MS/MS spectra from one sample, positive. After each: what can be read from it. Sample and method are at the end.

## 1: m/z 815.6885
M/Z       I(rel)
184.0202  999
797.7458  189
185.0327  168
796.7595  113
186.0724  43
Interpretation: Ion formula probably C47H94N2O6P+. The selected precursor is its M+2 isotope peak. RT 23.3 min.

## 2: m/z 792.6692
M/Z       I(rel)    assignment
264.2683  999       C18H34N+
252.2687  125       C17H34N+
184.0733  125       C9H12O4+•
282.2791  121       C18H36NO+
265.2717  76
614.6227  41        C42H80NO+
Interpretation: Likely the lipid HexCer 42:2;O2 (C48H91NO8, [M+H-H2O]+). (p = 0.81). RT 23.3 min.

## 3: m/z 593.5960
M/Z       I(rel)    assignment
310.3102  999       C20H40NO+
327.3367  514       C20H43N2O+
309.3268  275       C20H41N2+
311.3137  186
328.3401  99
Interpretation: Likely CCCCCCCCCCCCCCCCCC(=O)NCCNC(=O)CCCCCCCCCCCCCCCCC or a close isomer (C38H76N2O2, [M+H]+). Class: Fatty Acyls. (p = 0.75). RT 23.7 min.
Ranked candidates for C38H76N2O2 [M+H]+: 0.75 CCCCCCCCCCCCCCCCCC(=O)NCCNC(=O)CCCCCCCCCCCCCCCCC | 0.25 something else

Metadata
Sample origin: Homo sapiens
Material: plasma
Extract: modified Folch chloroform/methanol
Method: LC-MS positive mode, Orbitrap Velos, CSH column
Data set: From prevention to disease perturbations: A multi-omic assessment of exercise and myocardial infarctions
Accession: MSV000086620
